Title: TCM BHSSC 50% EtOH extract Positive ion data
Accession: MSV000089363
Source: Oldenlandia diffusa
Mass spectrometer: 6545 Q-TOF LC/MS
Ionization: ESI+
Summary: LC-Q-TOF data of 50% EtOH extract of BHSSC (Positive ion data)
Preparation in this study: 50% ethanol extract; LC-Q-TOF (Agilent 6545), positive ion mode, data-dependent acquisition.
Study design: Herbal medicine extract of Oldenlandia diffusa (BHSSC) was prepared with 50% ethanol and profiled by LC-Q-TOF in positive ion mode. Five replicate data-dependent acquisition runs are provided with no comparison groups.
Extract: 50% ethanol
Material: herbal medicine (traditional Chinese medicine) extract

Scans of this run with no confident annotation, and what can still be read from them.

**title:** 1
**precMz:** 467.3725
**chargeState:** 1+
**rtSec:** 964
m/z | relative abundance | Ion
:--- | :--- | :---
105.0695 | 0.130 | C8H9+
107.0848 | 0.182 | C8H11+
109.1014 | 1.000 | C8H13+
111.0784 | 0.246 | 
119.0839 | 0.095 | 
121.0994 | 0.049 | 
124.1183 | 0.103 | 
145.1015 | 0.104 | 
169.0895 | 0.095 | 
195.1046 | 0.089 | 
308.0727 | 0.040 | 
Result: Ion formula probably C28H51O5+. Confidence 0.69.

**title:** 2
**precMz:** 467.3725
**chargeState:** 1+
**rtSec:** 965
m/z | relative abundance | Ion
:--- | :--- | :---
105.0340 | 0.149 | 
106.0716 | 0.211 | 
107.0848 | 0.242 | C8H11+
109.1009 | 1.000 | C8H13+
111.1055 | 0.245 | 
121.0647 | 0.192 | C8H9O+
123.1164 | 0.285 | C9H15+
127.1109 | 0.079 | C8H15O+
131.0820 | 0.116 | 
133.1005 | 0.333 | 
137.0944 | 0.217 | C9H13O+
139.0933 | 0.173 | 
145.0974 | 0.151 | 
147.1158 | 0.282 | C11H15+
149.1328 | 0.154 | 
166.0578 | 0.258 | 
169.1209 | 0.123 | C10H17O2+
175.1488 | 0.232 | 
182.1257 | 0.108 | 
218.1030 | 0.077 | 
261.1451 | 0.084 | 
449.3362 | 0.156 | 
Result: Ion formula probably C28H51O5+. Confidence 0.81.

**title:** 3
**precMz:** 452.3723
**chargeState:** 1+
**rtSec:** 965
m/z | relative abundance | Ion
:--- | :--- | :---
105.0694 | 0.149 | C8H9+
107.0841 | 0.334 | C8H11+
109.1010 | 1.000 | C8H13+
111.0800 | 0.579 | C7H11O+
119.0841 | 0.659 | C9H11+
120.0517 | 0.123 | 
121.0998 | 0.351 | 
123.1164 | 0.172 | C9H15+
124.1237 | 0.124 | 
125.0960 | 0.206 | C8H13O+
133.1005 | 0.511 | 
135.0801 | 0.145 | C9H11O+
135.1183 | 0.122 | 
137.0950 | 0.643 | C9H13O+
141.1232 | 0.117 | 
147.1136 | 0.233 | 
149.1312 | 0.168 | C11H17+
155.1055 | 0.268 | C9H15O2+
161.1309 | 0.356 | C12H17+
185.0929 | 0.156 | 
195.1722 | 0.158 | 
267.1684 | 0.101 | 
Result: Likely formula C27H46O4 ([M+NH4]+, ion C27H50NO4+). Confidence 0.83.

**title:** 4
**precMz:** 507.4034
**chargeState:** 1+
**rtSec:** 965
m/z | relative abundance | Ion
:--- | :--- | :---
105.0688 | 0.096 | C8H9+
107.0850 | 1.000 | C8H11+
109.1012 | 0.160 | C8H13+
111.0781 | 0.134 | 
115.0742 | 0.153 | C6H11O2+
117.0703 | 0.071 | 
121.0994 | 0.116 | 
126.0287 | 0.051 | 
127.1112 | 0.128 | C8H15O+
131.0468 | 0.055 | 
133.0991 | 0.106 | 
136.1205 | 0.095 | 
149.1319 | 0.135 | C11H17+
159.1172 | 0.055 | 
175.1479 | 0.095 | C13H19+
177.1642 | 0.121 | 
179.0675 | 0.075 | 
205.1205 | 0.061 | C13H17O2+
227.1425 | 0.131 | C16H19O+
233.1151 | 0.115 | C14H17O3+
237.1472 | 0.071 | C14H21O3+
389.2521 | 0.105 | 
Result: Ion formula probably C31H55O5+. Confidence 0.81.

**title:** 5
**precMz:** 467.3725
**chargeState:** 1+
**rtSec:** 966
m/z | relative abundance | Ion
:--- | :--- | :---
109.1010 | 1.000 | C8H13+
117.0666 | 0.090 | 
119.0840 | 0.230 | C9H11+
121.1032 | 0.066 | 
122.0600 | 0.057 | 
123.0908 | 0.042 | 
123.1164 | 0.067 | C9H15+
131.0820 | 0.046 | 
151.0739 | 0.215 | C9H11O2+
153.0876 | 0.032 | 
155.1046 | 0.038 | 
163.1458 | 0.094 | 
169.1031 | 0.037 | 
177.1630 | 0.061 | C13H21+
183.0646 | 0.107 | C9H11O4+
270.3138 | 0.057 | 
321.2260 | 0.047 | 
369.2322 | 0.038 | 
Result: Ion formula probably C28H51O5+. Confidence 0.68.

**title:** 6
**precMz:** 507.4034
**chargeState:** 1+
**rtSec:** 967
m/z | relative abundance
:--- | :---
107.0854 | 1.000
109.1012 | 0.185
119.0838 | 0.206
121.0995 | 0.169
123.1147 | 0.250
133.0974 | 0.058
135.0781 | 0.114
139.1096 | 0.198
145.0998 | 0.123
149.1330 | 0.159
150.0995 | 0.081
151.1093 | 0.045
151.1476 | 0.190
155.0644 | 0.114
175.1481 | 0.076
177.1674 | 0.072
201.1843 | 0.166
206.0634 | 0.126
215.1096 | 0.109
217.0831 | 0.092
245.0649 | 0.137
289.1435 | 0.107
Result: Ion formula probably C31H55O5+.

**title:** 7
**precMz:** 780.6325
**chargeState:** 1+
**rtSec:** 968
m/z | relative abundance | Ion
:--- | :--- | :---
104.1064 | 0.902 | C5H14NO+
123.1165 | 0.030 | 
132.1014 | 0.229 | C6H14NO2+
184.0724 | 0.049 | 
189.1292 | 0.027 | 
263.1995 | 0.037 | C17H27O2+
780.6322 | 1.000 | C46H86NO8+ (precursor)
Result: Likely formula C46H86NO8 ([M]+, ion C46H86NO8+). Likely class: Glycerolipids. Confidence 0.86.

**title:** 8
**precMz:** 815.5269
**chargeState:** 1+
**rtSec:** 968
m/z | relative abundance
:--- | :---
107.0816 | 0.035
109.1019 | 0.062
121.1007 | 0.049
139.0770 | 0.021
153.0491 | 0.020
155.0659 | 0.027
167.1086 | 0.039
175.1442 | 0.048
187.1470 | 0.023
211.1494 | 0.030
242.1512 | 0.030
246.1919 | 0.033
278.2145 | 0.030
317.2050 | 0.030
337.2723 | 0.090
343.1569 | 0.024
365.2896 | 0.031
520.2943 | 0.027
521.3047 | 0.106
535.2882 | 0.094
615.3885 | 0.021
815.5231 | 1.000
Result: No formula scored well. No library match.

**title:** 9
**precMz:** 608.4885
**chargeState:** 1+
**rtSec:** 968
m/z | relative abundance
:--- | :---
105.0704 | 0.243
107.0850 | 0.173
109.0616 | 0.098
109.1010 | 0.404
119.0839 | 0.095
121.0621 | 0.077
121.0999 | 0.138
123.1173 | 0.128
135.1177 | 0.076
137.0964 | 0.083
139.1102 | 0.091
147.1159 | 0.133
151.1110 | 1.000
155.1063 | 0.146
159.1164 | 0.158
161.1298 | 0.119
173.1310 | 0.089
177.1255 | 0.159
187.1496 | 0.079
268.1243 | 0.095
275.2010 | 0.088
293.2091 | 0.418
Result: Low-mass fragments fit 173.1310 C13H17+, 159.1164 C12H15+, 155.1063 C9H15O2+, 151.1110 C10H15O+, 147.1159 C11H15+, 109.1010 C8H13+, 107.0850 C8H11+. No formula scored well. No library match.

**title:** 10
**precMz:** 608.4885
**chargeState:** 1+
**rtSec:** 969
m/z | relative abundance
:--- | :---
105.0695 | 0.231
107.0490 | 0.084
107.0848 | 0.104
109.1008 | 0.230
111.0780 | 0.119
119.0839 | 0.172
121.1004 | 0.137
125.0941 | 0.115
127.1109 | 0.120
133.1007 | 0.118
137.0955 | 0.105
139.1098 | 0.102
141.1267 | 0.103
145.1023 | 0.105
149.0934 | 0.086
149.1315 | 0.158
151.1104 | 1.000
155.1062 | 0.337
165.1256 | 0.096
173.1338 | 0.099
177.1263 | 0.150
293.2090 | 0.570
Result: Low-mass fragments fit 155.1062 C9H15O2+, 149.1315 C11H17+, 141.1267 C9H17O+, 137.0955 C9H13O+, 127.1109 C8H15O+, 109.1008 C8H13+, 107.0848 C8H11+, 107.0490 C7H7O+, 105.0695 C8H9+. No formula scored well. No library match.

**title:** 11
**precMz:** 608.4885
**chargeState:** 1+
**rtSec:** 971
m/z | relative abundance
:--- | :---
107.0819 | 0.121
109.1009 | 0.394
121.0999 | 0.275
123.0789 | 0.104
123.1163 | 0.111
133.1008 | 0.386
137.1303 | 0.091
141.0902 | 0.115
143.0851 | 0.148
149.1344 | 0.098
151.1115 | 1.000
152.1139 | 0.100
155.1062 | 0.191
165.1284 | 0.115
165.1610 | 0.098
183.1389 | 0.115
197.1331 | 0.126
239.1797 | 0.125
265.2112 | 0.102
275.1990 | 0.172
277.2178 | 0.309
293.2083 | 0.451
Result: Low-mass fragments fit 155.1062 C9H15O2+, 151.1115 C10H15O+, 143.0851 C11H11+, 141.0902 C8H13O2+, 123.1163 C9H15+, 109.1009 C8H13+. No formula scored well. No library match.

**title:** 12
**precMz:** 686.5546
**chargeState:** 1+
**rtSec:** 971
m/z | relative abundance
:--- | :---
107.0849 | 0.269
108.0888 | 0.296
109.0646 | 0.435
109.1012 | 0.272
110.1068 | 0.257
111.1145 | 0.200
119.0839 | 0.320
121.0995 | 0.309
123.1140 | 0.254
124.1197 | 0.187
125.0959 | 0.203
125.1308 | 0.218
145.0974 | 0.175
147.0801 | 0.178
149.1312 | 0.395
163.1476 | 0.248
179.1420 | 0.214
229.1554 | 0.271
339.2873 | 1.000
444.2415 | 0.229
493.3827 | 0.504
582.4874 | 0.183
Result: Likely formula C39H72O8 ([M+NH4]+, ion C39H76NO8+).

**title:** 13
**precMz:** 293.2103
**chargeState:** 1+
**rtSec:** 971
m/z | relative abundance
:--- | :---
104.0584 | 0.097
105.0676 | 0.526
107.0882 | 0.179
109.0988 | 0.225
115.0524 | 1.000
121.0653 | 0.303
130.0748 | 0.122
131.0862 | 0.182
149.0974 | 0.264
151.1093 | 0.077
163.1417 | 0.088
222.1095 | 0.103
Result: The ion is C18H29O3+. This scan alone may not settle the call. Much of the strong signal is not assigned to this ion.

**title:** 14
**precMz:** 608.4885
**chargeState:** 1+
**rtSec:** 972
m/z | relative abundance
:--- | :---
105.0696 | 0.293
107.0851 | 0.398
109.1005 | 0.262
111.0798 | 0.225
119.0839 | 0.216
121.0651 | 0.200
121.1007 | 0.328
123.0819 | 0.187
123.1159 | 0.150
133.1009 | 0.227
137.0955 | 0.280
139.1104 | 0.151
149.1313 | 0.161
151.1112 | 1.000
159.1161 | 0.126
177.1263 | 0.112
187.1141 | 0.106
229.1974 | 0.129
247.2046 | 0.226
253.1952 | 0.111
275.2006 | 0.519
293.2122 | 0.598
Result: Low-mass fragments fit 159.1161 C12H15+, 151.1112 C10H15O+, 149.1313 C11H17+, 137.0955 C9H13O+, 123.1159 C9H15+, 111.0798 C7H11O+, 109.1005 C8H13+, 107.0851 C8H11+, 105.0696 C8H9+. No formula scored well. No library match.

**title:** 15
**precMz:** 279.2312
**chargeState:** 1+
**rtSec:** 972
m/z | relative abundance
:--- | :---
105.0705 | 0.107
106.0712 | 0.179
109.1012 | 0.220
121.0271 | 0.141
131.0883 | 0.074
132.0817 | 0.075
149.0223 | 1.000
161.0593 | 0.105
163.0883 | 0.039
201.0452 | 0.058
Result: Likely formula C18H30O2 ([M+H]+, ion C18H31O2+). Much of the strong signal is not assigned to this ion.

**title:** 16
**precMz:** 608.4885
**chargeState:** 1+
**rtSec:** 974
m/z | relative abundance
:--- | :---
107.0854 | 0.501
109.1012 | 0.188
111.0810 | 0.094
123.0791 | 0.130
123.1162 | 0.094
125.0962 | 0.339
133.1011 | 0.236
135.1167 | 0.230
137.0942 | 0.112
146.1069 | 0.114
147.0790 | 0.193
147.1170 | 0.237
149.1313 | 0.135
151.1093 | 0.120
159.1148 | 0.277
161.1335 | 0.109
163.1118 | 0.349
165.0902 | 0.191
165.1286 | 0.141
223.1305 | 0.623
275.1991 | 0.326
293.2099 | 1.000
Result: Low-mass fragments fit 149.1313 C11H17+, 135.1167 C10H15+, 123.1162 C9H15+, 109.1012 C8H13+, 107.0854 C8H11+. No formula scored well. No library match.

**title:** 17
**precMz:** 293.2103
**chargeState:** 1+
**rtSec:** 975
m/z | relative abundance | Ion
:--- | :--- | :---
104.0628 | 0.189 | 
105.0693 | 1.000 | C8H9+ (C10H20O3 lost)
107.0480 | 0.593 | C7H7O+ (C11H22O2 lost)
107.0848 | 0.667 | C8H11+ (C10H18O3 lost)
109.0650 | 0.298 | C7H9O+ (C11H20O2 lost)
109.1012 | 0.621 | C8H13+ (C10H16O3 lost)
111.0793 | 0.315 | C7H11O+ (C11H18O2 lost)
116.0625 | 0.261 | 
117.0668 | 0.341 | 
131.0824 | 0.506 | 
139.0369 | 0.702 | 
139.1097 | 0.075 | 
141.0737 | 0.172 | 
147.0780 | 0.240 | 
177.1235 | 0.048 | 
Result: Ion formula probably C18H29O3+. Confidence 0.89.

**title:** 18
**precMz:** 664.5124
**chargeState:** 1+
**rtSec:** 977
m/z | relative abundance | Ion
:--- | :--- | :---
107.0850 | 0.844 | C8H11+
109.1012 | 0.974 | C8H13+
112.0823 | 0.164 | 
117.0713 | 0.438 | 
119.0856 | 0.323 | C9H11+
121.1000 | 1.000 | 
131.0868 | 0.346 | 
135.1143 | 0.259 | 
137.0948 | 0.187 | C9H13O+
142.0777 | 0.258 | C11H10+•
149.1316 | 0.352 | C11H17+
151.1145 | 0.197 | 
157.0200 | 0.171 | 
177.1631 | 0.157 | C13H21+
179.1432 | 0.169 | 
203.1427 | 0.222 | C14H19O+
207.1347 | 0.152 | 
269.1780 | 0.215 | 
277.2136 | 0.275 | 
335.2562 | 0.464 | C21H35O3+
336.0850 | 0.252 | 
496.2690 | 0.261 | 
Result: Ion formula probably C39H70NO7+. Confidence 0.59.

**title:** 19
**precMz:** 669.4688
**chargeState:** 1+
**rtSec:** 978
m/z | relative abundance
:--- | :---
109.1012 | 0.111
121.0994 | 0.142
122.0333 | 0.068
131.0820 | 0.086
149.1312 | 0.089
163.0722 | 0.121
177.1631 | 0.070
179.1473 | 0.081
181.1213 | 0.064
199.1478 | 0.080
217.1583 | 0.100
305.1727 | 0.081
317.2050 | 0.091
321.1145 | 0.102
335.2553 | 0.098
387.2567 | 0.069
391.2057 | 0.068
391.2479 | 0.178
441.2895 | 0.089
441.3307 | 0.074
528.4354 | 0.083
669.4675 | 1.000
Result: Low-mass fragments fit 149.1312 C11H17+, 109.1012 C8H13+. No formula scored well. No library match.

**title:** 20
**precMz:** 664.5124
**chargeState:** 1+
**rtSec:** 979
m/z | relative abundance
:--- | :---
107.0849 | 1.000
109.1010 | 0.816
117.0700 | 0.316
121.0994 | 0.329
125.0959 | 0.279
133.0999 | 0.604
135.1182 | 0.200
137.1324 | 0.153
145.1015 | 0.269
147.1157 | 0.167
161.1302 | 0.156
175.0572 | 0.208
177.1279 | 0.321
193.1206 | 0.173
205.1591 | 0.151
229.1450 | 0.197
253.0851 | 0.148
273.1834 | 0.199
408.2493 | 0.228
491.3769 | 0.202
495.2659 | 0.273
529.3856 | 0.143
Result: Low-mass fragments fit 147.1157 C11H15+, 137.1324 C10H17+, 125.0959 C8H13O+, 109.1010 C8H13+, 107.0849 C8H11+. No formula scored well. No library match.

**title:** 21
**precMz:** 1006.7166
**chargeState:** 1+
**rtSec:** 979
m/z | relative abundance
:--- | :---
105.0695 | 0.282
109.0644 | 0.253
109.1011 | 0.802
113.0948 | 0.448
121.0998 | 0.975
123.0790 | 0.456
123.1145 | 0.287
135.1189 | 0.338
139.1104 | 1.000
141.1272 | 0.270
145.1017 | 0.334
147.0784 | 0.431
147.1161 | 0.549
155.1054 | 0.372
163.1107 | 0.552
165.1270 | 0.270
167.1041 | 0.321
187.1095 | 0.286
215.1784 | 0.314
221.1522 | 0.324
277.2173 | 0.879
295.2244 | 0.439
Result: Low-mass fragments fit 165.1270 C11H17O+, 163.1107 C11H15O+, 147.1161 C11H15+, 141.1272 C9H17O+, 109.1011 C8H13+, 109.0644 C7H9O+, 105.0695 C8H9+. No formula scored well. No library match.

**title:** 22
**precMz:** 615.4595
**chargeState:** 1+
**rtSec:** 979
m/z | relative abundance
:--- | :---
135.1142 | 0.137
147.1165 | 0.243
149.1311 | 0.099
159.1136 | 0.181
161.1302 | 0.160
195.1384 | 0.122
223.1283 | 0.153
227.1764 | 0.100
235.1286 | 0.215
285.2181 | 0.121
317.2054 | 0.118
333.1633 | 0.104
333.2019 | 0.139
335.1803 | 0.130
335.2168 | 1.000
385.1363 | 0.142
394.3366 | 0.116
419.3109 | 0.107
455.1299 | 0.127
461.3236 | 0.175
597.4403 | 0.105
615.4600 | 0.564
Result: Low-mass fragments fit 149.1311 C11H17+, 147.1165 C11H15+. No formula scored well. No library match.
